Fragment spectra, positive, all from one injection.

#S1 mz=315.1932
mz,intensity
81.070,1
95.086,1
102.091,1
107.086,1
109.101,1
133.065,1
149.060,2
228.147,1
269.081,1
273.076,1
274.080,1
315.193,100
Tentative composition C18H28NaO3+. This scan alone may not settle the call. Confidence 0.80. RT = 6.6 min.
Peak assignments: 81.070: C6H9+ | 95.086: C7H11+ | 107.086: C8H11+ | 109.101: C8H13+ | 133.065: C9H9O+ | 149.060: C9H9O2+ | 315.193: C18H28NaO3+ precursor

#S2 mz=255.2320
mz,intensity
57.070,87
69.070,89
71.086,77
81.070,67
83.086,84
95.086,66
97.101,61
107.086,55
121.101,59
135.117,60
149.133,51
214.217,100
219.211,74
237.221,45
Ion formula C16H31O2+; adduct and structure open. Confidence 1.00. RT = 6.6 min.
Peak assignments: 57.070: C4H9+ | 69.070: C5H9+ | 71.086: C5H11+ | 81.070: C6H9+ | 83.086: C6H11+ | 95.086: C7H11+ | 97.101: C7H13+ | 107.086: C8H11+ | 121.101: C9H13+ | 135.117: C10H15+ | 219.211: C16H27+ (2 H2O lost) | 237.221: C16H29O+ (H2O lost)

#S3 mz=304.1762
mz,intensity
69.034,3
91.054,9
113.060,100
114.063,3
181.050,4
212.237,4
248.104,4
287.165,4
[M+NH4]+ of C14H22O6; a weak lead is C=C(C)C(=O)OCCOCCOCCOC(=O)C(=C)C or something close to it. Class: Carboxylic acids and derivatives. Confidence 0.52. RT = 6.6 min.
Possible structures for C14H22O6 [M+NH4]+ (probability): C=C(C)C(=O)OCCOCCOCCOC(=O)C(=C)C, p=0.43 | none of these, p=0.57
Peak assignments: 91.054: C7H7+ | 113.060: C6H9O2+

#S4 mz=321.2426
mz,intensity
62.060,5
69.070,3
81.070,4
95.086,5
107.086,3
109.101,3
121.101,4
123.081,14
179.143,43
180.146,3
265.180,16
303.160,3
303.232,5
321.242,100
A weak lead: FA 20:4;O, C20H32O3, [M+H]+. Confidence 0.52. RT = 6.6 min.
Peak assignments: 69.070: C5H9+ | 81.070: C6H9+ | 95.086: C7H11+ | 107.086: C8H11+ | 109.101: C8H13+ | 121.101: C9H13+ | 123.081: C8H11O+ | 179.143: C12H19O+ | 265.180: C16H25O3+ (C4H8 lost) | 303.232: C20H31O2+ (H2O lost) | 321.242: C20H33O3+ precursor

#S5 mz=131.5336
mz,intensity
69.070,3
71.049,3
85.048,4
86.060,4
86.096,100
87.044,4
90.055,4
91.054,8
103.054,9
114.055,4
Unknown. RT = 6.6 min

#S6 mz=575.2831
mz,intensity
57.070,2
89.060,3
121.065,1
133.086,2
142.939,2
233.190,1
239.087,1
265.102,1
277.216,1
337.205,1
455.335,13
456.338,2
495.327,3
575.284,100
Neutral losses: SO3 to 495.327. Low-mass fragments fit 133.086 C6H13O3+, 121.065 C8H9O+, 89.060 C4H9O2+, 57.070 C4H9+. RT = 6.6 min

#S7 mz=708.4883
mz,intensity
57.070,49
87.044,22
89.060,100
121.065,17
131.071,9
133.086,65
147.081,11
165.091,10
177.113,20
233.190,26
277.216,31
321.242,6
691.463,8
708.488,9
[M+NH4]+ of C36H66O12, probably Octoxynol-11, CC(C)(C)CC(C)(C)c1ccc(OCCOCCOCCOCCOCCOCCOCCOCCOCCOCCOCCO)cc1. Class: Benzene and substituted derivatives. Confidence 0.75. RT = 6.6 min.
Possible structures for C36H66O12 [M+NH4]+ (probability): Octoxynol-11, CC(C)(C)CC(C)(C)c1ccc(OCCOCCOCCOCCOCCOCCOCCOCCOCCOCCOCCO)cc1, p=0.75 | CCCCCCCCc1ccc(OCCOCCOCCOCCOCCOCCOCCOCCOCCOCCOCCO)cc1, p=0.03 | none of these, p=0.22
Peak assignments: 57.070: C4H9+ from *C(C)(C)C | 87.044: C4H7O2+ | 89.060: C4H9O2+ from *CCOCCO | 121.065: C8H9O+ | 131.071: C6H11O3+ | 133.086: C6H13O3+ from *CCOCCOCCO | 147.081: C10H11O+ | 165.091: C10H13O2+ | 177.113: C8H17O4+ from *CCOCCOCCOCCO | 233.190: C16H25O+ from *CCOc1ccc(C(C)(C)CC(C)(C)C)cc1 | 277.216: C18H29O2+ from *CCOCCOc1ccc(C(C)(C)CC(C)(C)C)cc1 | 321.242: C20H33O3+ from *CCOCCOCCOc1ccc(C(C)(C)CC(C)(C)C)cc1 | 691.463: C36H67O12+ (NH3 lost) | 708.488: C36H70NO12+ precursor

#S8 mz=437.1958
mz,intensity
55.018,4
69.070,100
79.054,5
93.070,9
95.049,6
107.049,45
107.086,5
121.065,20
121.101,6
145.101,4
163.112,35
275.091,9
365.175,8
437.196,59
Tentative composition C26H29O6+. Confidence 0.56. RT = 6.6 min.
Peak assignments: 69.070: C5H9+ | 79.054: C6H7+ | 93.070: C7H9+ | 95.049: C6H7O+ | 107.049: C7H7O+ | 107.086: C8H11+ | 121.065: C8H9O+ | 121.101: C9H13+ | 145.101: C11H13+ | 163.112: C11H15O+ | 275.091: C15H15O5+ | 365.175: C23H25O4+ (C3H4O2 lost) | 437.196: C26H29O6+ precursor

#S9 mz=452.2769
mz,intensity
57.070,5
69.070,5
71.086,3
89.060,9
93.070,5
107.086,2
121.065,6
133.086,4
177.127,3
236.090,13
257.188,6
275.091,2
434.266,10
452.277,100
Ion C26H39NNaO4+, likely [M+Na]+ of C26H39NO4; structure open. This scan alone may not settle the call. Confidence 0.90. RT = 6.7 min.
Peak assignments: 57.070: C4H9+ | 69.070: C5H9+ | 71.086: C5H11+ | 93.070: C7H9+ | 107.086: C8H11+ | 121.065: C8H9O+ | 177.127: C12H17O+ | 236.090: C10H15NNaO4+ | 257.188: C16H26NaO+ | 434.266: C26H37NNaO3+ (H2O lost) | 452.277: C26H39NNaO4+ precursor

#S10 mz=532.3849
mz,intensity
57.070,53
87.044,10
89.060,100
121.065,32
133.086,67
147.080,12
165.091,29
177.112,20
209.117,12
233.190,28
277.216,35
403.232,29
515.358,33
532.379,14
[M+NH4]+ of C28H50O8, probably CC(C)(C)CC(C)(C)c1ccc(OCCOCCOCCOCCOCCOCCOCCO)cc1. Confidence 0.76. RT = 6.7 min.
Possible structures for C28H50O8 [M+NH4]+ (probability): CC(C)(C)CC(C)(C)c1ccc(OCCOCCOCCOCCOCCOCCOCCO)cc1, p=0.76 | none of these, p=0.24
Peak assignments: 57.070: C4H9+ from *C(C)(C)C | 87.044: C4H7O2+ | 121.065: C8H9O+ | 147.080: C10H11O+ | 165.091: C10H13O2+ | 209.117: C12H17O3+ | 233.190: C16H25O+ from *CCOc1ccc(C(C)(C)CC(C)(C)C)cc1 | 277.216: C18H29O2+ from *CCOCCOc1ccc(C(C)(C)CC(C)(C)C)cc1 | 403.232: C20H35O8+ from *c1ccc(OCCOCCOCCOCCOCCOCCOCCO)cc1 | 515.358: C28H51O8+ (NH3 lost) | 532.379: C28H54NO8+ precursor

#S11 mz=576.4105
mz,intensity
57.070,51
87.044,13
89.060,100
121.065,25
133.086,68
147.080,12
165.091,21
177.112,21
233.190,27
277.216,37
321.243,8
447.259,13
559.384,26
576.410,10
[M+NH4]+ of C30H54O9; best candidate, uncertain: Anapoe-X-114, CC(C)(C)CC(C)(C)c1ccc(OCCOCCOCCOCCOCCOCCOCCOCCO)cc1. Confidence 0.54. RT = 6.7 min.
Possible structures for C30H54O9 [M+NH4]+ (probability): Anapoe-X-114, CC(C)(C)CC(C)(C)c1ccc(OCCOCCOCCOCCOCCOCCOCCOCCO)cc1, p=0.54 | CCCCCCCCc1ccc(OCCOCCOCCOCCOCCOCCOCCOCCO)cc1, p=0.11 | none of these, p=0.35
Peak assignments: 57.070: C4H9+ | 87.044: C4H7O2+ | 89.060: C4H9O2+ | 121.065: C8H9O+ | 133.086: C6H13O3+ | 147.080: C10H11O+ | 165.091: C10H13O2+ | 177.112: C8H17O4+ | 233.190: C16H25O+ | 277.216: C18H29O2+ | 447.259: C22H39O9+ | 559.384: C30H55O9+ (NH3 lost) | 576.410: C30H58NO9+ precursor

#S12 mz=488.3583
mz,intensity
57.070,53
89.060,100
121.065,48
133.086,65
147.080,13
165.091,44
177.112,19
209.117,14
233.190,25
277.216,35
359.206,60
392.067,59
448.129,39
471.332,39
[M+NH4]+ of C26H46O7, probably CC(C)(C)CC(C)(C)c1ccc(OCCOCCOCCOCCOCCOCCO)cc1. Confidence 0.75. RT = 6.7 min.
Possible structures for C26H46O7 [M+NH4]+ (probability): CC(C)(C)CC(C)(C)c1ccc(OCCOCCOCCOCCOCCOCCO)cc1, p=0.75 | none of these, p=0.25
Peak assignments: 57.070: C4H9+ from *C(C)(C)C | 121.065: C8H9O+ | 147.080: C10H11O+ | 165.091: C10H13O2+ | 209.117: C12H17O3+ | 233.190: C16H25O+ from *CCOc1ccc(C(C)(C)CC(C)(C)C)cc1 | 359.206: C18H31O7+ from *c1ccc(OCCOCCOCCOCCOCCOCCO)cc1 | 471.332: C26H47O7+ (NH3 lost)

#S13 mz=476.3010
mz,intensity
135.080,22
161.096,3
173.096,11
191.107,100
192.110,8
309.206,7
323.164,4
[M+NH4]+ of C27H38O6, probably CCCCOCCOCC(O)COc1ccc(C(C)(C)c2ccc(OCC3CO3)cc2)cc1. Class: Benzene and substituted derivatives. Confidence 0.78. RT = 6.7 min.
Possible structures for C27H38O6 [M+NH4]+ (probability): CCCCOCCOCC(O)COc1ccc(C(C)(C)c2ccc(OCC3CO3)cc2)cc1, p=0.78 | none of these, p=0.22
Peak assignments: 135.080: C9H11O+ | 173.096: C12H13O+ | 191.107: C12H15O2+ from *C(C)(C)c1ccc(OCC2CO2)cc1 | 309.206: C18H29O4+ from *C(C)(C)c1ccc(OCC(O)COCCOCCCC)cc1

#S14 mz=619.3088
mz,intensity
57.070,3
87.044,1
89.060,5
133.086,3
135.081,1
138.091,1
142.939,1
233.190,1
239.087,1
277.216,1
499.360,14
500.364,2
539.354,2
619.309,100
Neutral losses: SO3 to 539.354. Low-mass fragments fit 138.091 C8H12NO+, 135.081 C9H11O+, 133.086 C6H13O3+, 89.060 C4H9O2+, 87.044 C4H7O2+, 57.070 C4H9+. RT = 6.7 min

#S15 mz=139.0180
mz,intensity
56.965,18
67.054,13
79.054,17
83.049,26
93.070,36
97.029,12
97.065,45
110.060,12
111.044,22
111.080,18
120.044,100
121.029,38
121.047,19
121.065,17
Probably not a sample metabolite as such: calcium adduct ion, CaC4H7N2O+. This scan alone may not settle the call. Confidence 0.77. RT = 6.7 min

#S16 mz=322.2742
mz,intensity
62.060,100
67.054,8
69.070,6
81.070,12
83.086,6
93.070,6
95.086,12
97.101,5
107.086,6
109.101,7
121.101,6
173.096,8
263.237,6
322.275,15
A weak lead: NAE 18:3, C20H35NO2, [M+H]+. Confidence 0.96. RT = 6.7 min.
Peak assignments: 62.060: C2H8NO+ | 67.054: C5H7+ | 69.070: C5H9+ | 81.070: C6H9+ | 83.086: C6H11+ | 93.070: C7H9+ | 95.086: C7H11+ | 97.101: C7H13+ | 107.086: C8H11+ | 109.101: C8H13+ | 121.101: C9H13+ | 173.096: C12H13O+ | 263.237: C18H31O+ (C2H5NO lost) | 322.275: C20H36NO2+ precursor

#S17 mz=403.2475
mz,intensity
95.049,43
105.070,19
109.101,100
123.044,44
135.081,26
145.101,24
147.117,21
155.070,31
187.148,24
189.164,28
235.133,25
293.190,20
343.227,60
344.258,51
Ion C24H35O5+, likely [M+H]+ of C24H34O5; structure open. Class: Prenol lipids. Confidence 0.79. RT = 6.7 min.
Peak assignments: 95.049: C6H7O+ | 105.070: C8H9+ | 109.101: C8H13+ | 123.044: C7H7O2+ | 135.081: C9H11O+ | 145.101: C11H13+ | 147.117: C11H15+ | 155.070: C8H11O3+ | 187.148: C14H19+ | 189.164: C14H21+ | 235.133: C14H19O3+ | 293.190: C21H25O+ | 343.227: C22H31O3+ (C2H4O2 lost)

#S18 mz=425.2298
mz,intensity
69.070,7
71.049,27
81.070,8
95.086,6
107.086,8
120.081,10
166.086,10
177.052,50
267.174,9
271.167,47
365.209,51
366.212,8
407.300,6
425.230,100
Neutral losses: C2H4O2 to 365.209. Low-mass fragments fit 120.081 C8H10N+, 107.086 C8H11+, 95.086 C7H11+, 81.070 C6H9+, 71.049 C4H7O+, 69.070 C5H9+. RT = 6.7 min

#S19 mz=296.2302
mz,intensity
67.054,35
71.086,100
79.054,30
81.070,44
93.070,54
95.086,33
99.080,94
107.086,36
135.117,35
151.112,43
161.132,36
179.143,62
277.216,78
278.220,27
A weak lead: FA 18:3;O, C18H30O3, [M+H]+. The selected precursor is its M+1 isotope peak. Confidence 0.52. RT = 6.7 min

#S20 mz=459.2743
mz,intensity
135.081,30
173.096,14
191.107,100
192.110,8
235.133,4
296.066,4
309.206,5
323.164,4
[M+H]+ of C27H38O6, probably CCCCOCCOCC(O)COc1ccc(C(C)(C)c2ccc(OCC3CO3)cc2)cc1. Class: Benzene and substituted derivatives. Confidence 0.71. RT = 6.7 min.
Possible structures for C27H38O6 [M+H]+ (probability): CCCCOCCOCC(O)COc1ccc(C(C)(C)c2ccc(OCC3CO3)cc2)cc1, p=0.71 | none of these, p=0.29
Peak assignments: 135.081: C9H11O+ | 173.096: C12H13O+ | 191.107: C12H15O2+ from *C(C)(C)c1ccc(OCC2CO2)cc1 | 309.206: C18H29O4+ from *C(C)(C)c1ccc(OCC(O)COCCOCCCC)cc1

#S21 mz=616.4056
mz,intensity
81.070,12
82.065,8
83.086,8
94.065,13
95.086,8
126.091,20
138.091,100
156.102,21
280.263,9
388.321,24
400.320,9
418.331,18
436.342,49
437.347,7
Ion C32H58NO10+, likely [M+H]+ of C32H57NO10; structure open. Confidence 0.89. RT = 6.7 min.
Peak assignments: 81.070: C6H9+ | 82.065: C5H8N+ | 83.086: C6H11+ | 94.065: C6H8N+ | 95.086: C7H11+ | 126.091: C7H12NO+ | 138.091: C8H12NO+ | 156.102: C8H14NO2+ | 280.263: C18H34NO+ | 388.321: C25H42NO2+ | 418.331: C26H44NO3+ | 436.342: C26H46NO4+

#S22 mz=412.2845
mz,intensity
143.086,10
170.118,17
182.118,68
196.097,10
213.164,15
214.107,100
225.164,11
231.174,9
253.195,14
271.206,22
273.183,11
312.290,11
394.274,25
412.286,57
Ion C26H38NO3+, likely [M+H]+ of C26H37NO3; structure open. Confidence 0.81. RT = 6.7 min.
Peak assignments: 143.086: C11H11+ | 170.118: C9H16NO2+ | 182.118: C10H16NO2+ | 196.097: C10H14NO3+ | 213.164: C16H21+ | 225.164: C17H21+ | 231.174: C16H23O+ | 253.195: C19H25+ | 271.206: C19H27O+ | 394.274: C26H36NO2+ (H2O lost) | 412.286: C26H38NO3+ precursor

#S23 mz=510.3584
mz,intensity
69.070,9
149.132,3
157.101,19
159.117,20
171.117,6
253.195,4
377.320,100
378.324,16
Tentative composition C32H48NO4+. Confidence 0.88. RT = 6.8 min.
Peak assignments: 69.070: C5H9+ | 157.101: C12H13+ | 159.117: C12H15+ | 171.117: C13H15+ | 377.320: C28H41+

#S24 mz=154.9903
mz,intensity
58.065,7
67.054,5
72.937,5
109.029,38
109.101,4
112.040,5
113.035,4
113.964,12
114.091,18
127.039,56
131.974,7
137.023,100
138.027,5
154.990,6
Probably not a sample metabolite as such: iron adduct ion, FeC4H7N2O+. This scan alone may not settle the call. Confidence 0.91. RT = 6.8 min

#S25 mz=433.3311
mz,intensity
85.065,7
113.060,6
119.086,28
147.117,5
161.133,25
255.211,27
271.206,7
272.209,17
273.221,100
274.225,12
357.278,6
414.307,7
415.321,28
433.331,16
[M+H]+ of C27H44O4; a weak lead is Barbourgenin, CC1C2C(CC3C4CCC5CC(O)CCC5(C)C4CCC32C)OC12CCC(CO)CO2 or something close to it. Confidence 0.51. RT = 6.8 min.
Peak assignments: 85.065: C5H9O+ | 113.060: C6H9O2+ | 119.086: C9H11+ | 147.117: C11H15+ | 161.133: C12H17+ | 255.211: C19H27+ | 271.206: C19H27O+ | 273.221: C19H29O+ | 357.278: C24H37O2+ (C3H8O2 lost) | 415.321: C27H43O3+ (H2O lost) | 433.331: C27H45O4+ precursor

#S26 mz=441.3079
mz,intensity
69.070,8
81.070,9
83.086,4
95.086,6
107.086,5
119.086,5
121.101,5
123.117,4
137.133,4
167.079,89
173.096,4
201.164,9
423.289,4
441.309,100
Tentative composition C22H41N4O5+. The call may need more than this one scan. Confidence 0.54. RT = 6.9 min.
Peak assignments: 69.070: C5H9+ | 81.070: C6H9+ | 83.086: C6H11+ | 95.086: C7H11+ | 107.086: C8H11+ | 119.086: C9H11+ | 121.101: C9H13+ | 123.117: C9H15+ | 137.133: C10H17+ | 173.096: C12H13O+ | 201.164: C15H21+ | 441.309: C22H41N4O5+ precursor

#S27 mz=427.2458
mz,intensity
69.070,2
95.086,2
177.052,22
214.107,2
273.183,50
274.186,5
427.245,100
Ion C24H36NaO5+, likely [M+Na]+ of C24H36O5; structure open. Confidence 0.90. RT = 6.9 min.
Peak assignments: 69.070: C5H9+ | 95.086: C7H11+ | 177.052: C8H10NaO3+ | 273.183: C16H26NaO2+ | 427.245: C24H36NaO5+ precursor

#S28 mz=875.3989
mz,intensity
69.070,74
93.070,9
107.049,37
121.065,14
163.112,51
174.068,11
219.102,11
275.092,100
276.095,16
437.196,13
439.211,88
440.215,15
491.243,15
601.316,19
Low-mass fragments fit 163.112 C11H15O+, 121.065 C8H9O+, 107.049 C7H7O+, 93.070 C7H9+, 69.070 C5H9+. RT = 6.9 min

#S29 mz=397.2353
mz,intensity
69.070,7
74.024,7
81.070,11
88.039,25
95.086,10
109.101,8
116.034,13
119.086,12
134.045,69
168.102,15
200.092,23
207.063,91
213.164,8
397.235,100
Ion C23H34NaO4+, likely [M+Na]+ of C23H34O4; structure open. RT = 6.9 min

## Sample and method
Organism: Alternaria
Instrument: Q Exactive
This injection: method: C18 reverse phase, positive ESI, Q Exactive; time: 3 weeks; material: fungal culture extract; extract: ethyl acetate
Project: Chemical and Genetic Fungal Diversity
Keywords: LCMS, ALTERNARIA
MassIVE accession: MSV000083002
